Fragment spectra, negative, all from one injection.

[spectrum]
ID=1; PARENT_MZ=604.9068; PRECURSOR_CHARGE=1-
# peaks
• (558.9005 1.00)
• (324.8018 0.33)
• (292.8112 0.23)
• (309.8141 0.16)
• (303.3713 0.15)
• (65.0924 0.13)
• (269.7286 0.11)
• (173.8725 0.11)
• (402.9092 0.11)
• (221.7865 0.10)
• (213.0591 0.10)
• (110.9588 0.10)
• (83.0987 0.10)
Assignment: Reads as inorganic or metal-containing ion. Confidence 0.80. RT = 13.0 min Energy setting: 30.

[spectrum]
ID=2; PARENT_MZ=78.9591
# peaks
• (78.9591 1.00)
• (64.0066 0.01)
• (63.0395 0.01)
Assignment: Tentative composition CClO2-. A better scan would help confirm this. RT = 13.2 min Energy setting: 30.

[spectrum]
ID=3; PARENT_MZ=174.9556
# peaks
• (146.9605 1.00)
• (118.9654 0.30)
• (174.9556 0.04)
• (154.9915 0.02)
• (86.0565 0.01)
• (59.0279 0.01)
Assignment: Reads as inorganic or metal-containing ion. Confidence 0.65. RT = 14.2 min Energy setting: 30.

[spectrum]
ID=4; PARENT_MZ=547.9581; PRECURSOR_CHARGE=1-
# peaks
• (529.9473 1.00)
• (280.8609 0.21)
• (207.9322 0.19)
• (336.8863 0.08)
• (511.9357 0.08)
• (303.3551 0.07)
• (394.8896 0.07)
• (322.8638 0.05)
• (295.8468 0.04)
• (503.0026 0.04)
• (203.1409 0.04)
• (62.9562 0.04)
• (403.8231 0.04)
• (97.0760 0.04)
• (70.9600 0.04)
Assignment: Reads as inorganic or metal-containing ion. Confidence 0.80. RT = 13.3 min Energy setting: 30.

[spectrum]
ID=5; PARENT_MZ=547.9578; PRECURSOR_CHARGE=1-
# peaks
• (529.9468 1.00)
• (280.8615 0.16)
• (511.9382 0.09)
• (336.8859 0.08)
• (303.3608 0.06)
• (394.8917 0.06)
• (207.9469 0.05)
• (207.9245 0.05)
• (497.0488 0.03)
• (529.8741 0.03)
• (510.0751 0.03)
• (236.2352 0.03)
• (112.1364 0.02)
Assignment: Reads as inorganic or metal-containing ion. Confidence 0.80. RT = 12.2 min Energy setting: 30.

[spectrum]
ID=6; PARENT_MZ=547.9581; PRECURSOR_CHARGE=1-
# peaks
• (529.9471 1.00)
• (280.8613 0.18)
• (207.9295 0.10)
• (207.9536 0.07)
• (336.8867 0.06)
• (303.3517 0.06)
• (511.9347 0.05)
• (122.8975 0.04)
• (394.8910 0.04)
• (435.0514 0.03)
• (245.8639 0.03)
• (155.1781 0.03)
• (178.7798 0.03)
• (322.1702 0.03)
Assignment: Reads as inorganic or metal-containing ion. Confidence 0.80. RT = 11.8 min Energy setting: 30.

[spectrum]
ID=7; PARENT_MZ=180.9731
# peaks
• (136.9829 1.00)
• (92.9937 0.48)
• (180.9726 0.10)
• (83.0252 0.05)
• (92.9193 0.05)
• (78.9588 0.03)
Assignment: Reads as inorganic or metal-containing ion. Confidence 0.80. RT = 15.0 min Energy setting: 30.

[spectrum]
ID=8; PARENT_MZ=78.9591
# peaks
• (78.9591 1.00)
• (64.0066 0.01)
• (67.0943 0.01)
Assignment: Tentative composition CClO2-. A better scan would help confirm this. RT = 12.0 min Energy setting: 30.

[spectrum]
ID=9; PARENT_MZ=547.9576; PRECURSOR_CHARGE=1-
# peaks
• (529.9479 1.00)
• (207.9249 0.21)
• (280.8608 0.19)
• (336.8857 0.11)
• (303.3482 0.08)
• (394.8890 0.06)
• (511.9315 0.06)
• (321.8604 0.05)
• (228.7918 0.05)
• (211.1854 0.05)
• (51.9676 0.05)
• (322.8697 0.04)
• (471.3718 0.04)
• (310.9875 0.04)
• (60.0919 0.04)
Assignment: Reads as inorganic or metal-containing ion. Confidence 0.80. RT = 13.7 min Energy setting: 30.

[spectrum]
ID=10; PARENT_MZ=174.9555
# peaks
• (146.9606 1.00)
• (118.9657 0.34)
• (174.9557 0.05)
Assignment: Probably not a sample metabolite as such: calcium adduct ion, CaC3H3O6-. A better scan would help confirm this. Confidence 0.87. RT = 13.1 min Energy setting: 30.

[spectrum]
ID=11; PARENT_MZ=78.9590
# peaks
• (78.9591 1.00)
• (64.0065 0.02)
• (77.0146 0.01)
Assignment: Tentative composition CClO2-. A better scan would help confirm this. RT = 14.9 min Energy setting: 30.

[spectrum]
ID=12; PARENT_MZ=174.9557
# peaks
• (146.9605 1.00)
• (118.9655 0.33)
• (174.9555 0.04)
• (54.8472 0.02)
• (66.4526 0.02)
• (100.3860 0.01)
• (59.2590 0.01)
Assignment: Probably not a sample metabolite as such: calcium adduct ion, CaC3H3O6-. A better scan would help confirm this. Confidence 0.87. RT = 15.2 min Energy setting: 30.

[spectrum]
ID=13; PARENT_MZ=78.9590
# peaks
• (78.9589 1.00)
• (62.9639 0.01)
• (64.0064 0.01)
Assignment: Tentative composition CClO2-. A better scan would help confirm this. RT = 12.2 min Energy setting: 30.

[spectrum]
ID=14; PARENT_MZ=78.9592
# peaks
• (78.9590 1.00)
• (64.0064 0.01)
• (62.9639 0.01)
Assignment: Tentative composition CClO2-. A better scan would help confirm this. RT = 14.0 min Energy setting: 30.

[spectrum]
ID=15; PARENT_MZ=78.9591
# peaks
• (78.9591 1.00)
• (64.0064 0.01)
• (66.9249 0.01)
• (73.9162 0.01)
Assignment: Tentative composition CClO2-. A better scan would help confirm this. RT = 12.4 min Energy setting: 30.

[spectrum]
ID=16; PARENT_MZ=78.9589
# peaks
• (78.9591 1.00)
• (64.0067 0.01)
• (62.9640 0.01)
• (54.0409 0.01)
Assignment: Tentative composition CClO2-. A better scan would help confirm this. RT = 13.3 min Energy setting: 30.

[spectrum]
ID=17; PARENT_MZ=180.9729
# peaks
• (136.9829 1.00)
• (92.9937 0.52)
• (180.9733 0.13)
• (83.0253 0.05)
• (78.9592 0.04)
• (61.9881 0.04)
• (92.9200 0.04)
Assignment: Reads as inorganic or metal-containing ion. Confidence 0.80. RT = 15.3 min Energy setting: 30.

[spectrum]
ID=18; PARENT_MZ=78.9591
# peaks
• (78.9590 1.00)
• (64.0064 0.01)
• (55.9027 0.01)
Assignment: Tentative composition CClO2-. A better scan would help confirm this. RT = 13.8 min Energy setting: 30.

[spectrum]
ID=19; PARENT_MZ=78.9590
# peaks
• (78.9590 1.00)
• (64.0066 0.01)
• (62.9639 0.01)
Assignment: Tentative composition CClO2-. A better scan would help confirm this. RT = 14.1 min Energy setting: 30.

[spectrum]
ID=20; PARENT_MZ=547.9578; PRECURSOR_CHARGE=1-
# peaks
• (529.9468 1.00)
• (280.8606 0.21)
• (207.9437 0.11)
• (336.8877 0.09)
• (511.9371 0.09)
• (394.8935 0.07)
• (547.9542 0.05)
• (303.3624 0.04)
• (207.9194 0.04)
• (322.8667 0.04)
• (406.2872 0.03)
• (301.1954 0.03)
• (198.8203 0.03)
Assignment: Reads as inorganic or metal-containing ion. Confidence 0.80. RT = 12.6 min Energy setting: 30.

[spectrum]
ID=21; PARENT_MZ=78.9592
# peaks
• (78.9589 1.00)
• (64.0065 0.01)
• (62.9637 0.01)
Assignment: Tentative composition CClO2-. A better scan would help confirm this. RT = 12.0 min Energy setting: 30.

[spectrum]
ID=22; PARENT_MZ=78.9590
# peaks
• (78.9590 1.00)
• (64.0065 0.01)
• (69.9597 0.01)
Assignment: Tentative composition CClO2-. A better scan would help confirm this. RT = 14.7 min Energy setting: 30.

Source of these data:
Acquired on: Thermo Q Exactive HF hybrid Orbitrap
Run type: pooled QC
Sample metadata: material: HEK cells; chromatography: HILIC; XBridge BEH Amide (100 x 2.1mm,2.5um)
Title: Photoaffinity ligand of Cystic Fibrosis corrector VX-445 identifies SCCPDH as an off-target
